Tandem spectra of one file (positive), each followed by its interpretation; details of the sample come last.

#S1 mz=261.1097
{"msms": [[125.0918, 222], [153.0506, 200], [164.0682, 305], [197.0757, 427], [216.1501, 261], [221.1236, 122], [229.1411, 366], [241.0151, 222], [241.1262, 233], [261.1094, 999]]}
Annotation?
Ion formula probably C13H18NaO4+. This scan alone may not settle the call. Some main peaks are unassigned, so the spectrum may be mixed. It comes off at 246 s.

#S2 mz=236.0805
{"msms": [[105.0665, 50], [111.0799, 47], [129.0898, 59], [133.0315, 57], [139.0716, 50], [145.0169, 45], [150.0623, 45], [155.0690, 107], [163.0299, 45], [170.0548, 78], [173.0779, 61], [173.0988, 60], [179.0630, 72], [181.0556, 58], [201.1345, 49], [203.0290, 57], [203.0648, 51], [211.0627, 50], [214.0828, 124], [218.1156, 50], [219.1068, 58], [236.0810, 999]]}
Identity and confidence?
Precursor loses C3H9NO2 to 145.0169. It comes off at 247 s.

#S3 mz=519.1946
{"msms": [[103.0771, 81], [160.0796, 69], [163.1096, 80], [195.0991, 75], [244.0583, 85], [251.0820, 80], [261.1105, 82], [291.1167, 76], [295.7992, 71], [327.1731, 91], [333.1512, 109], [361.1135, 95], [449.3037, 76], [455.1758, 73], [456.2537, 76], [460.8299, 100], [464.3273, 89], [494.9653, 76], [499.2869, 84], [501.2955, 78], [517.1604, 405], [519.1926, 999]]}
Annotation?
Precursor loses CH2O2 + H2O to 455.1758. It comes off at 248 s.

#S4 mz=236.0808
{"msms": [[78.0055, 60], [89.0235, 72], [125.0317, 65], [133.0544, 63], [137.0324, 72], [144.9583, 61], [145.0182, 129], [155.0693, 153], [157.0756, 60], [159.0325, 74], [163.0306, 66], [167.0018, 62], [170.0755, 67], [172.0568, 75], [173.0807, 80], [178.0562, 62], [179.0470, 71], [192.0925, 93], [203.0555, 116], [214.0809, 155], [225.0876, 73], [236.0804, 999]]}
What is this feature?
Precursor loses C3H9NO2 to 145.0182. Low-mass fragments fit 157.0756 C10H9N2+, 89.0235 C3H5O3+. It comes off at 249 s.

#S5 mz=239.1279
{"msms": [[103.9792, 124], [105.0336, 356, "C7H5O+"], [106.0350, 77], [109.0278, 55, "C6H5O2+"], [117.0896, 75, "C6H13O2+"], [142.9429, 98], [157.1005, 81, "C12H13+"], [162.9750, 75], [163.0763, 999, "C10H11O2+"], [164.0757, 162], [165.0908, 65, "C10H13O2+"], [165.1445, 41], [187.0889, 80], [225.0876, 92], [237.2094, 61], [239.1268, 44, "C13H19O4+ (precursor)"]]}
What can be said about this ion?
C13H19O4+; most likely C13H18O4 as [M+H]+. No structure assigned. Class: Benzene and substituted derivatives. This scan alone may not settle the call. Confidence 0.93. It comes off at 249 s.
Candidates for C13H18O4 [M+H]+, with the chance of each: 0.17 1-(2-hydroxypropoxy)propan-2-yl benzoate, CC(O)COCC(C)OC(=O)c1ccccc1; 0.08 1-(1-hydroxypropan-2-yloxy)propan-2-yl benzoate, CC(CO)OCC(C)OC(=O)c1ccccc1; 0.08 2-(2-hydroxypropoxy)propyl benzoate, CC(O)COC(C)COC(=O)c1ccccc1; 0.05 3-(3-hydroxypropoxy)propyl benzoate, O=C(OCCCOCCCO)c1ccccc1; 0.04 2-(1-hydroxypropan-2-yloxy)propyl benzoate, CC(CO)OC(C)COC(=O)c1ccccc1; 0.58 not listed

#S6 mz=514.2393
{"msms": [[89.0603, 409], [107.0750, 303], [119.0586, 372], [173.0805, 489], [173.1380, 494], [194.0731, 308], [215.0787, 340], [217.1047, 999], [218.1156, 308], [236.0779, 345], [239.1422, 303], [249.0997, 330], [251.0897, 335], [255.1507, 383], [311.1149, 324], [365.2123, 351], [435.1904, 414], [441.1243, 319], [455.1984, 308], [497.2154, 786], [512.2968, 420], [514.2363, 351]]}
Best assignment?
Precursor loses NH3 to 497.2154. Low-mass fragments fit 89.0603 C4H9O2+. Often a marker: 89.0603 (polyethylene glycol unit); isomers are possible. It comes off at 249 s.

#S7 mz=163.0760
{"msms": [[105.0328, 758, "C7H5O+"], [105.8627, 55], [107.8582, 181], [108.9863, 63], [119.8756, 154], [121.9720, 178], [145.0661, 145], [163.0762, 999, "C10H11O2+ (precursor)"]]}
What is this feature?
C10H11O2+; most likely C10H10O2 as [M+H]+. No structure assigned. Confidence 0.78. It comes off at 249 s.
Candidates for C10H10O2 [M+H]+, with the chance of each: 0.39 Benzoylacetone, CC(=O)CC(=O)c1ccccc1; 0.04 Allyl benzoate, C=CCOC(=O)c1ccccc1; 0.03 1-(7-methoxycyclohepta-1,3,4,6-tetraen-1-yl)ethanone, COC1=CC=C=CC=C1C(C)=O; 0.54 not listed

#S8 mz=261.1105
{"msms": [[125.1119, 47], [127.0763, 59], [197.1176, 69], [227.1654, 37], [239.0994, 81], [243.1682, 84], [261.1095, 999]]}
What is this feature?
Ion formula probably C13H18NaO4+. This scan alone may not settle the call. It comes off at 250 s.

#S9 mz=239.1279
{"msms": [[91.0571, 68], [105.0340, 613, "C7H5O+"], [106.0368, 96], [117.0956, 121], [120.1239, 84], [124.0800, 76], [133.0820, 76], [161.0773, 118], [163.0756, 999, "C10H11O2+"], [164.0831, 67], [181.0852, 96, "C10H13O3+"], [181.1039, 56], [193.1217, 59, "C12H17O2+"], [197.0534, 113], [205.1865, 65], [225.0966, 101], [231.0530, 65], [237.0442, 99], [239.1284, 98, "C13H19O4+ (precursor)"]]}
What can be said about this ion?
C13H19O4+; most likely C13H18O4 as [M+H]+. No structure assigned. Class: Benzene and substituted derivatives. This scan alone may not settle the call. Confidence 0.93. It comes off at 252 s.
Candidates for C13H18O4 [M+H]+, with the chance of each: 0.17 1-(2-hydroxypropoxy)propan-2-yl benzoate, CC(O)COCC(C)OC(=O)c1ccccc1; 0.08 1-(1-hydroxypropan-2-yloxy)propan-2-yl benzoate, CC(CO)OCC(C)OC(=O)c1ccccc1; 0.08 2-(2-hydroxypropoxy)propyl benzoate, CC(O)COC(C)COC(=O)c1ccccc1; 0.05 3-(3-hydroxypropoxy)propyl benzoate, O=C(OCCCOCCCO)c1ccccc1; 0.04 2-(1-hydroxypropan-2-yloxy)propyl benzoate, CC(CO)OC(C)COC(=O)c1ccccc1; 0.58 not listed

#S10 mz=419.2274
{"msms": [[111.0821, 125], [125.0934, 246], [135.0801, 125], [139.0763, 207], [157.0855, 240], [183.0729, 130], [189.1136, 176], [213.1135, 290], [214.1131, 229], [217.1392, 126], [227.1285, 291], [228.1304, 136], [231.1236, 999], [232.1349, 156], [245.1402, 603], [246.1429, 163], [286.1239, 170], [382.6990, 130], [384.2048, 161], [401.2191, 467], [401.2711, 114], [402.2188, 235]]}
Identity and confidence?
Composition C20H35O9+; not identified further. This scan alone may not settle the call. It comes off at 252 s.

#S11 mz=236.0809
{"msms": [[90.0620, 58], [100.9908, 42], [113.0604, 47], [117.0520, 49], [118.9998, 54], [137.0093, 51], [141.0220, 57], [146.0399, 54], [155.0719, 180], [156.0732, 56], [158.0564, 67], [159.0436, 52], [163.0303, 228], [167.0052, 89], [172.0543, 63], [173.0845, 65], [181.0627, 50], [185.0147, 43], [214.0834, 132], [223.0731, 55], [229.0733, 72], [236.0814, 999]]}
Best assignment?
Low-mass fragments fit 113.0604 C6H9O2+. It comes off at 253 s.

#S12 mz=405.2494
{"msms": [[81.0727, 125], [97.1005, 235, "C7H13+"], [107.0849, 158, "C8H11+"], [125.0981, 496], [126.0988, 184], [143.1066, 158, "C8H15O2+"], [149.0607, 124, "C9H9O2+"], [153.0952, 125], [171.1008, 363, "C9H15O3+"], [189.1151, 362], [190.1167, 138], [217.1438, 791, "C11H21O4+"], [218.1457, 220], [227.1272, 179, "C12H19O4+"], [228.1371, 132], [231.1225, 174, "C11H19O5+"], [245.1380, 999, "C12H21O5+"], [246.1416, 168], [369.2270, 349, "C20H33O6+"], [370.2286, 238], [387.2390, 788, "C20H35O7+"], [388.2424, 369]]}
What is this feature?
Ion formula probably C20H37O8+. It comes off at 256 s.

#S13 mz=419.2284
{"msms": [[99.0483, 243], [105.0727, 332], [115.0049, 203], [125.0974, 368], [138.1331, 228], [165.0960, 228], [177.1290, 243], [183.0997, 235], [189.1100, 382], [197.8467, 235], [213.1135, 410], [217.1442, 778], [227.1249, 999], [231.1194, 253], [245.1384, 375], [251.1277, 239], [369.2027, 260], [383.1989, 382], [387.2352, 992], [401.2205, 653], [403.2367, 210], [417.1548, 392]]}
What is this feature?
Ion formula probably C20H35O9+. This scan alone may not settle the call. It comes off at 256 s.

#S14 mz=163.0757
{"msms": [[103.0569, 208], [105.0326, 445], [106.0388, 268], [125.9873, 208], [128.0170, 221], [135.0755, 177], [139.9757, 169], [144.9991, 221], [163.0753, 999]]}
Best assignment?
C10H11O2+; most likely C10H10O2 as [M+H]+. No structure assigned. Some main peaks are unassigned, so the spectrum may be mixed. It comes off at 256 s.

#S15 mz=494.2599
{"msms": [[91.0589, 130], [133.0974, 134], [155.0710, 395, "C8H11O3+"], [163.0765, 114], [171.0985, 271], [173.0806, 320, "C8H13O4+"], [217.1056, 340, "C10H17O5+"], [218.1625, 137], [227.1322, 139], [261.1339, 233, "C12H21O6+"], [279.6885, 141], [291.1913, 175], [303.7706, 114], [389.1815, 183, "C18H29O9+"], [433.2104, 118], [459.2574, 141], [477.2346, 999, "C22H37O11+"], [478.2367, 126], [491.2076, 114], [491.2835, 114], [492.4121, 150], [494.2612, 452, "C22H40NO11+ (precursor)"]]}
Best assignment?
C22H40NO11+; most likely C22H36O11 as [M+NH4]+. No structure assigned. Class: Carboxylic acids and derivatives. This scan alone may not settle the call. Confidence 0.91. It comes off at 259 s.

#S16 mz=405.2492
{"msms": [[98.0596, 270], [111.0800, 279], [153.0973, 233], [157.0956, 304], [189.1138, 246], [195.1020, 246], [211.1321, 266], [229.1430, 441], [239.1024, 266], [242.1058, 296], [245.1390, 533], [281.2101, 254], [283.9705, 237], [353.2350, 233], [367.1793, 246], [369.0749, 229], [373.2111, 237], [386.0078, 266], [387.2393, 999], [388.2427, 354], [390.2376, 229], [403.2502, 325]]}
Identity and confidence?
Composition C20H37O8+; not identified further. This scan alone may not settle the call. Some main peaks are unassigned, so the spectrum may be mixed. It comes off at 260 s.

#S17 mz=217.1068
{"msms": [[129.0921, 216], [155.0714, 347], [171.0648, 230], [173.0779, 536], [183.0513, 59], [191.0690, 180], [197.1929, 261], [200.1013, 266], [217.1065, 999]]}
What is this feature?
Ion formula probably C10H17O5+. Possibly formed in the source. It comes off at 261 s.

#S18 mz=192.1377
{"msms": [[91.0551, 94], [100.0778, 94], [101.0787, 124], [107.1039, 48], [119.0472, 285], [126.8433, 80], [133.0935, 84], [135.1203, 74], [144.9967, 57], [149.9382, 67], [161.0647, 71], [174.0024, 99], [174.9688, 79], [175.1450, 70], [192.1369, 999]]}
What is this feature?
Composition C12H18NO+; not identified further. It comes off at 261 s.

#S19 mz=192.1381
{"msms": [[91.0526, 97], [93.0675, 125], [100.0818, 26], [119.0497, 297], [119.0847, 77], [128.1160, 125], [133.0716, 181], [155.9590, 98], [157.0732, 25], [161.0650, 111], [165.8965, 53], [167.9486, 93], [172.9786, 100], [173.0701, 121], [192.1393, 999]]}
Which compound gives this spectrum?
Composition C12H18NO+; not identified further. It comes off at 263 s.

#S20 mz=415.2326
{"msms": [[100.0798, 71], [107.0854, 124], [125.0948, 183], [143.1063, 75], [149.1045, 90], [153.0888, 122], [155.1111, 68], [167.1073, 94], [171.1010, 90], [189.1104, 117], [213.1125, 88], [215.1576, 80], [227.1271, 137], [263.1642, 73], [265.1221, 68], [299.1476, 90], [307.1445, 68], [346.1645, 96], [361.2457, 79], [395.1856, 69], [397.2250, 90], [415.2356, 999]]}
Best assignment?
Composition C21H35O8+; not identified further. This scan alone may not settle the call. It comes off at 265 s.

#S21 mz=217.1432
{"msms": [[96.9368, 87], [97.1021, 228, "C7H13+"], [107.0863, 219, "C8H11+"], [111.0402, 66], [125.0962, 564, "C8H13O+"], [125.1131, 109], [127.1054, 67], [135.0807, 167, "C9H11O+"], [153.0906, 212, "C9H13O2+"], [154.1026, 58], [155.0685, 117], [156.0732, 86], [171.0999, 76], [171.1384, 119, "C10H19O2+"], [173.0814, 224, "C8H13O4+"], [186.1928, 77], [189.1114, 66, "C9H17O4+"], [190.1208, 58], [199.1343, 156], [200.1322, 85], [202.0887, 61], [217.1428, 999, "C11H21O4+ (precursor)"]]}
What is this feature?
C11H21O4+; most likely C11H20O4 as [M+H]+. No structure assigned. Confidence 0.81. It comes off at 265 s.
Candidates for C11H20O4 [M+H]+, with the chance of each: 0.18 azelaic acid monoethyl ester, CCOC(=O)CCCCCCCC(=O)O; 0.82 not listed

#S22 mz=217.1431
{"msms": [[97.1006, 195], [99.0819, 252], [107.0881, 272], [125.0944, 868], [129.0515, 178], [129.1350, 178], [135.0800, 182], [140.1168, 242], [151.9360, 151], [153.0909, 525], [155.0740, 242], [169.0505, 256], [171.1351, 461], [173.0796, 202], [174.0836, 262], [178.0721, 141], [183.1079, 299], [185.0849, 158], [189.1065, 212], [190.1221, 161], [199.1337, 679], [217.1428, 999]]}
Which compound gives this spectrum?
C11H21O4+; most likely C11H20O4 as [M+H]+. No structure assigned. It comes off at 268 s.

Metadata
Study organism: Homo sapiens
Mass spectrometer: maXis
Preparation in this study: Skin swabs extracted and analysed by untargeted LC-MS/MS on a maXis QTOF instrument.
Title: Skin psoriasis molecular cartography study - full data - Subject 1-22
Tags: Skin, Psoriasis
Repository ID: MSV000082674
